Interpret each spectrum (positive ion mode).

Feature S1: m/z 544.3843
444.890 72
341.909 61
232.155 320 C11H22NO4+
214.144 1000 C11H20NO3+
157.122 200 C9H17O2+
139.112 748 C9H15O+
121.101 235
111.117 347 C8H15+
95.085 189 C7H11+
93.070 151 C7H9+
81.070 146 C6H9+
76.040 944 C2H6NO2+
69.070 324 C5H9+
67.055 88 C5H7+
C29H54NO8+; most likely C29H53NO8 as [M+H]+. No structure assigned. Class: Carboxylic acids and derivatives. Eluted at 8.4 min.

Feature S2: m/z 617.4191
317.211 213 C20H29O3+
299.201 106 C20H27O2+
271.206 238 C19H27O+
255.210 164 C19H27+
253.195 125 C19H25+
189.127 89 C13H17O+
173.132 1000
149.096 377 C10H13O+
147.117 138
133.101 103
131.086 96
121.101 113
119.085 96 C9H11+
109.101 128 C8H13+
Best ion formula, uncertain: C40H57O5+. Eluted at 8.3 min.

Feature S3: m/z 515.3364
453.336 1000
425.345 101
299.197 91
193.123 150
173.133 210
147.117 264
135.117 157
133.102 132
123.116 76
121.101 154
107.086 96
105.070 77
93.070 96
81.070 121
Tentative formulas, best first: C31H47O6+ (81% of fragment height). If C31H47O6+: assigned ions: 453.336 C30H45O3+, 193.123 C12H17O2+, 123.116 C9H15+, 107.086 C8H11+, 105.070 C8H9+, 93.070 C7H9+, 81.070 C6H9+. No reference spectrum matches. Eluted at 8.6 min.

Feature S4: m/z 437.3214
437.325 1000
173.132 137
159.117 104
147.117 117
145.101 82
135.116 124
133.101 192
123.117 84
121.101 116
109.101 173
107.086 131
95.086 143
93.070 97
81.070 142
By mass alone: 123.117 C9H15+, 109.101 C8H13+, 107.086 C8H11+, 95.086 C7H11+, 93.070 C7H9+, 81.070 C6H9+. Tentative formulas, best first: C33H41+ (96% of fragment height). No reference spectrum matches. Eluted at 8.1 min.

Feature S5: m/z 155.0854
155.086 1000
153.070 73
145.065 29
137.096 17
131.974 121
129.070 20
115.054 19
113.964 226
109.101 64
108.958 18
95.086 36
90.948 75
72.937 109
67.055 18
Best ion formula, uncertain: C12H11+. May be an in-source fragment. Eluted at 7.9 min.

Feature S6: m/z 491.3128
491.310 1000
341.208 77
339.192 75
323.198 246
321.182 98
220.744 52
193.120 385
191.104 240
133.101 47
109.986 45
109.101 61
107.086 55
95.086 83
By mass alone: 109.101 C8H13+, 107.086 C8H11+, 95.086 C7H11+. Formula: undetermined. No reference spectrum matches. Eluted at 8.3 min.

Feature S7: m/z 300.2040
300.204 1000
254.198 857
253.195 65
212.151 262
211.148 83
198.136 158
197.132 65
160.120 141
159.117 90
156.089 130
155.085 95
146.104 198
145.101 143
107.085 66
Ion formula C20H27O2+; adduct and structure open. The selected precursor is its M+1 isotope peak. Eluted at 8.3 min.

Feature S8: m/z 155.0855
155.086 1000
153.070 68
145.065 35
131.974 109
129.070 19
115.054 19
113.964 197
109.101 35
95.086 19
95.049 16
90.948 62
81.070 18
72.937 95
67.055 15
Best ion formula, uncertain: C12H11+. May be an in-source fragment. Eluted at 8.3 min.

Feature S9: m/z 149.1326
149.133 741 precursor
133.065 43
121.101 232
121.065 38
107.086 360 C8H11+ loss of C3H6
105.070 36
105.034 1000
95.049 55
93.070 472 C7H9+ loss of C4H8
91.054 46 C7H7+ loss of C4H10
81.070 184 C6H9+ loss of C5H8
79.055 86 C6H7+ loss of C5H10
69.070 71 C5H9+ loss of C6H8
67.055 27
Ion formula C11H17+; adduct and structure open. Eluted at 9.0 min.

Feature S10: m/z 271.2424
271.242 468 precursor
253.195 135
173.133 122
161.132 140 C12H17+
159.117 123
147.117 145
133.101 137
109.101 263 C8H13+
95.086 163 C7H11+
81.070 136 C6H9+
71.086 119 C5H11+
61.048 132
60.045 1000
57.070 237 C4H9+
Best ion formula, uncertain: C20H31+. Eluted at 7.9 min.

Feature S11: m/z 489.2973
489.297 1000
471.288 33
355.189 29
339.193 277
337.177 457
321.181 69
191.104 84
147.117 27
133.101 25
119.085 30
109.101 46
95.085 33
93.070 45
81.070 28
By mass alone: 119.085 C9H11+, 109.101 C8H13+, 95.085 C7H11+, 93.070 C7H9+, 81.070 C6H9+. Tentative formulas, best first: C30H42NaO4+ (84% of fragment height). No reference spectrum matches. Eluted at 8.0 min.

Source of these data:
Source given for the study: environmental samples
Instrument: Q Exactive
Study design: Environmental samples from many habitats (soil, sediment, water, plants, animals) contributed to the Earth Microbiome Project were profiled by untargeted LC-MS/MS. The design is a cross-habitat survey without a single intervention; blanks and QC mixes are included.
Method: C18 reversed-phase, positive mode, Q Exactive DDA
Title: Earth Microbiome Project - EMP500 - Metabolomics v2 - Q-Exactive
